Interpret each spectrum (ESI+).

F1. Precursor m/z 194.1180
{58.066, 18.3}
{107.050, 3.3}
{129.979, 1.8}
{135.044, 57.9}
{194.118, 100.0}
Losses from the precursor: C3H9N to 135.044. Peaks explained: 135.044 C8H7O2+, 107.050 C7H7O+, 58.066 C3H8N+. Tentatively (4-carboxyphenyl)methyl-trimethylazanium, C[N+](C)(C)Cc1ccc(C(=O)O)cc1 (C11H16NO2, [M]+). Confidence 0.58. Retention time: 0.1 min.
Ranked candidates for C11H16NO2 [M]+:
- (4-carboxyphenyl)methyl-trimethylazanium, C[N+](C)(C)Cc1ccc(C(=O)O)cc1 0.58
- (3-carboxyphenyl)methyl-trimethylazanium, C[N+](C)(C)Cc1cccc(C(=O)O)c1 0.06
- something else 0.36

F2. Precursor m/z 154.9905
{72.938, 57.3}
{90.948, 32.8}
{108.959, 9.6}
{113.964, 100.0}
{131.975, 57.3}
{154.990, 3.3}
Likely inorganic or metal-containing ion. Confidence 0.80. Retention time: 0.1 min.

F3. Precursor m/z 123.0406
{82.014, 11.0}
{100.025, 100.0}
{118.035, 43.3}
Probably not a sample metabolite as such: magnesium adduct ion, MgC4H7N2O+. Confidence 0.89. Retention time: 0.2 min.

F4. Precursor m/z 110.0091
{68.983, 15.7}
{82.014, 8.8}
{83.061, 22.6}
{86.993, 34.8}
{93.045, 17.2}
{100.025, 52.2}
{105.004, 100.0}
Probably not a sample metabolite as such: magnesium adduct ion, MgC3H4NO2+. Confidence 0.80. Retention time: 0.3 min.

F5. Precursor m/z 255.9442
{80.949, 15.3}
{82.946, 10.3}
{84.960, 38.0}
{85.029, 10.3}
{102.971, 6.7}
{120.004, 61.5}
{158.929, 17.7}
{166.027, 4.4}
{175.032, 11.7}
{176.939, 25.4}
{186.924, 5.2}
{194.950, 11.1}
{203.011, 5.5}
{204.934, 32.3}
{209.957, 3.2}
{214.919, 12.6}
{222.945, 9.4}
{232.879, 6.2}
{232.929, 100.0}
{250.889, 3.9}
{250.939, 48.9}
Likely inorganic or metal-containing ion. Confidence 0.80. Retention time: 0.3 min.

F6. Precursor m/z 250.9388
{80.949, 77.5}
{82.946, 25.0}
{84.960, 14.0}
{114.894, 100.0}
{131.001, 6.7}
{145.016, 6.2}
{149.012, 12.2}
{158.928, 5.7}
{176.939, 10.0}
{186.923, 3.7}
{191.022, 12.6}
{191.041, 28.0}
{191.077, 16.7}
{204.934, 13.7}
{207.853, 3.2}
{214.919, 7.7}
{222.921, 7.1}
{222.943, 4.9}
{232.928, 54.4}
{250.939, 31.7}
Likely inorganic or metal-containing ion. Confidence 0.80. Retention time: 0.3 min.

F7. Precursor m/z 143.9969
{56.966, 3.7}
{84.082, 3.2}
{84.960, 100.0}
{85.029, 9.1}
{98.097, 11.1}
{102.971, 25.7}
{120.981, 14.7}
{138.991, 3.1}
Likely inorganic or metal-containing ion. Confidence 0.80. Retention time: 0.3 min.

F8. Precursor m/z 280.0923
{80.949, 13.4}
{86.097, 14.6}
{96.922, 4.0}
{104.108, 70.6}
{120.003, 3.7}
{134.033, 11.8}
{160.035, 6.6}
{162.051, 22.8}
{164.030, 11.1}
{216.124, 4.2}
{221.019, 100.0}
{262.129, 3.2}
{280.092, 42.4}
Losses from the precursor: C3H9N to 221.019. Fragments: 221.019 C5H11NaO6P+, 104.108 C5H14NO+, 86.097 C5H12N+. Likely Glycero-3-phosphocholine, C[N+](C)(C)CCOP(=O)([O-])OCC(O)CO (C8H20NO6P, [M+Na]+). Class: Glycerophospholipids. Confidence 0.83. Retention time: 0.3 min.
Ranked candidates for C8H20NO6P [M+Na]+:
- Glycero-3-phosphocholine, C[N+](C)(C)CCOP(=O)([O-])OCC(O)CO 0.83
- beta-glycerylphosphocholine, C[N+](C)(C)CCOP(=O)([O-])OC(CO)CO 0.03
- something else 0.14

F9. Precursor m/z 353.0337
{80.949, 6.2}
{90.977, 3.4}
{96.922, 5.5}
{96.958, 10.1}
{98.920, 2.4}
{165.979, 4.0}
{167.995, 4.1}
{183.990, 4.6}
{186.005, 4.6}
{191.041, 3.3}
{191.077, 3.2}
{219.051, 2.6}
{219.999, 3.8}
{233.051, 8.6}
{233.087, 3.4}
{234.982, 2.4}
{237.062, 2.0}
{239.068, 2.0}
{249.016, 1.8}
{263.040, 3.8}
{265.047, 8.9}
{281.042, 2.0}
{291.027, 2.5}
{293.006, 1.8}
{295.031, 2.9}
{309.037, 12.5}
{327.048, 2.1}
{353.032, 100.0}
Likely metal adduct ion. Confidence 0.55. Retention time: 0.3 min.

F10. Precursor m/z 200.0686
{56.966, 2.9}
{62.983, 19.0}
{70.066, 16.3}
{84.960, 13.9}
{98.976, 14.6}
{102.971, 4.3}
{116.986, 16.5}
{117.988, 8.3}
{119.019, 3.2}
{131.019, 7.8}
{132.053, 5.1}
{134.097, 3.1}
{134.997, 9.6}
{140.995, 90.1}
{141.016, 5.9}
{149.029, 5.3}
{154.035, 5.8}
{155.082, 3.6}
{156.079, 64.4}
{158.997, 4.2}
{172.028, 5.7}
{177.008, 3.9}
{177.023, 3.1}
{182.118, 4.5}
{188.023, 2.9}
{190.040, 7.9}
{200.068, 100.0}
Losses from the precursor: CO2 to 156.079, C3H9N to 140.995. Likely formula C7H15NO3 ([M+K]+, ion C7H15KNO3+). This ion alone may not settle the call. Confidence 0.84. Retention time: 0.3 min.

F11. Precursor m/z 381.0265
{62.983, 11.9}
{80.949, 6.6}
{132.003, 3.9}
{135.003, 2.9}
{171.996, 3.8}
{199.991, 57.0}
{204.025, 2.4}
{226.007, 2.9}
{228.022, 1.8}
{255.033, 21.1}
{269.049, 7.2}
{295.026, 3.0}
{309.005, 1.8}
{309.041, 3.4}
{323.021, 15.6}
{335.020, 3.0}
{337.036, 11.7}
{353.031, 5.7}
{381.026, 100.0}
Fragment formulas: 353.031 C13H10ClF4N2O3+, 295.026 C14H7ClF3N2+, 226.007 C10H6ClFNO2+. Best ion formula, uncertain: C14H10ClF4N2O4+. Retention time: 0.3 min.

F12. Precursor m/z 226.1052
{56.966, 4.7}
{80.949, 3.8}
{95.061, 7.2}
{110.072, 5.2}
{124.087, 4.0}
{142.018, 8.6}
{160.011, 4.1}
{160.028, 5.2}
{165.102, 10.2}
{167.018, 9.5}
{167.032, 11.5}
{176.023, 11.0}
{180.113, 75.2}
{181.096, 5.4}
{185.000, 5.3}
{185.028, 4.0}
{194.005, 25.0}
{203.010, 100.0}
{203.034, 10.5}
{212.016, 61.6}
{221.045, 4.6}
Losses from the precursor: C3H9N to 167.032. The ion is C9H17NNaO4+. This ion alone may not settle the call. Retention time: 0.3 min.

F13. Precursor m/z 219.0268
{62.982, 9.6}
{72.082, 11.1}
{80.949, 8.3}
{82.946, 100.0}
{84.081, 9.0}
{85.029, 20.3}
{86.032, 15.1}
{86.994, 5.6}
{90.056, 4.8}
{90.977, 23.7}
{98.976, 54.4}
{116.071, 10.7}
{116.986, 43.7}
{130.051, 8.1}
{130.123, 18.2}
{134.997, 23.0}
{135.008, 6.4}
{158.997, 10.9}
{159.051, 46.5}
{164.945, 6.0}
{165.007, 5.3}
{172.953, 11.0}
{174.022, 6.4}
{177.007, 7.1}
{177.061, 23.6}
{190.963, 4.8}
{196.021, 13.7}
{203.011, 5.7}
Small ions: 130.051 C5H8NO3+, 85.029 C4H5O2+. No confident formula. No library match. Retention time: 0.3 min.

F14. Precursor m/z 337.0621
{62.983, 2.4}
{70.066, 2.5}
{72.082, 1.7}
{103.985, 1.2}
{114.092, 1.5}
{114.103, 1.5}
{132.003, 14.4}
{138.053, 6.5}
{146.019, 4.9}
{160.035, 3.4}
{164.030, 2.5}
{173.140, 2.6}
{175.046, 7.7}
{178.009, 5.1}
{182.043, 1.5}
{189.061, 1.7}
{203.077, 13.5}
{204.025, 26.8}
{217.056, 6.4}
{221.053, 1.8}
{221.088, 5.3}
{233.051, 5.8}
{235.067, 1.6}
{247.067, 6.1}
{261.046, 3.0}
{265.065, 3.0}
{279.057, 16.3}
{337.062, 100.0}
Small ions: 114.103 C5H12N3+, 72.082 C4H10N+, 70.066 C4H8N+. Ranked ion formulas (unconfirmed): C16H14N2NaO3S+ (86% of fragment height). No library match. Retention time: 0.4 min.

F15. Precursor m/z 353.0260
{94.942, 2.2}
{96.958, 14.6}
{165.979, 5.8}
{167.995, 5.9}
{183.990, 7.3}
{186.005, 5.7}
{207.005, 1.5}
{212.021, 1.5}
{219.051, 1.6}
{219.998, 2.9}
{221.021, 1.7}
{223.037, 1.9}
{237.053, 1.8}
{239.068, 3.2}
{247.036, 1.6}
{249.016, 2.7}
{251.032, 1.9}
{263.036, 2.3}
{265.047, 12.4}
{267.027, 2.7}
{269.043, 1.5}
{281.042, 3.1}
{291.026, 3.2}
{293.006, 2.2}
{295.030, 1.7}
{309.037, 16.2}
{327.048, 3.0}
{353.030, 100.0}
Probably not a sample metabolite as such: calcium adduct ion, CaC10H14N2O8Na+. Confidence 0.81. Retention time: 0.4 min.

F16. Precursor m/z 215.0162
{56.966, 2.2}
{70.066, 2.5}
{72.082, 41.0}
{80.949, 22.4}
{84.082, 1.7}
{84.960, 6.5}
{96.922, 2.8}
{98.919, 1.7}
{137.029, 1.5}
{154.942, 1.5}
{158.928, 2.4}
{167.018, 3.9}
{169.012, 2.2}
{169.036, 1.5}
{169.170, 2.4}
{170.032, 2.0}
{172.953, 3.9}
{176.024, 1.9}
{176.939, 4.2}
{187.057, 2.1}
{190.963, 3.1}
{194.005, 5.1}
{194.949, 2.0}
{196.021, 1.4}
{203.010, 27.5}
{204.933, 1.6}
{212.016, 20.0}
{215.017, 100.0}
Best ion formula, uncertain: C6H8NaO7+. This scan alone may not settle the call. Some main peaks are unassigned, so the spectrum may be mixed. Retention time: 0.4 min.

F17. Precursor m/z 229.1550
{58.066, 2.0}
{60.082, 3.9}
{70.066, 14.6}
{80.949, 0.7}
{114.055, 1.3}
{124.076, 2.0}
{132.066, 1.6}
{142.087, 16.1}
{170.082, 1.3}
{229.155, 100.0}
Likely Tmap, CC(C(=O)N1CCCC1C(=O)[O-])[N+](C)(C)C (C11H21N2O3, [M]+). Class: Carboxylic acids and derivatives. Confidence 0.70. Retention time: 0.4 min.
Ranked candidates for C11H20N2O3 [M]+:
- Tmap, CC(C(=O)N1CCCC1C(=O)[O-])[N+](C)(C)C 0.70
- something else 0.30

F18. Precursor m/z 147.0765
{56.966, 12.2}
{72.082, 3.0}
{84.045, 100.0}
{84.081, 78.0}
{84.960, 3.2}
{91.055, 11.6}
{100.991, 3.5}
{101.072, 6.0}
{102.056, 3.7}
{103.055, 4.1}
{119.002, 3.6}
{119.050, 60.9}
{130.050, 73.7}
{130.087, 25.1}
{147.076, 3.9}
Losses from the precursor: NH3 to 130.050. Assigned ions: 130.050 C5H8NO3+, 101.072 C4H9N2O+, 84.045 C4H6NO+. Likely Glutamine, NC(=O)CCC(N)C(=O)O (C5H10N2O3, [M+H]+). Retention time: 0.4 min.

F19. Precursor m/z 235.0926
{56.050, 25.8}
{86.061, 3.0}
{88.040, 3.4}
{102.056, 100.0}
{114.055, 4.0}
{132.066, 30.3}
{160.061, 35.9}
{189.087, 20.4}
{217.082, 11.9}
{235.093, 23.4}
Losses from the precursor: H2O to 217.082, CH2O2 to 189.087, C2H5NO2 to 160.061. Peaks explained: 217.082 C8H13N2O5+, 189.087 C7H13N2O4+, 160.061 C6H10NO4+, 132.066 C5H10NO3+, 102.056 C4H8NO2+, 56.050 C3H6N+. Likely Ethylenediaminetriacetic acid, O=C(O)CNCCN(CC(=O)O)CC(=O)O (C8H14N2O6, [M+H]+). Confidence 0.71. Retention time: 0.5 min.
Ranked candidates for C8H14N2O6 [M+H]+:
- Ethylenediaminetriacetic acid, O=C(O)CNCCN(CC(=O)O)CC(=O)O 0.71
- something else 0.29

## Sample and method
Species: Homo sapiens
Instrument: Q Exactive
Method: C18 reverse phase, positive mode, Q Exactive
Extract: methanol-water (4:1)
Clinical group: healthy
Material: blood plasma
Project: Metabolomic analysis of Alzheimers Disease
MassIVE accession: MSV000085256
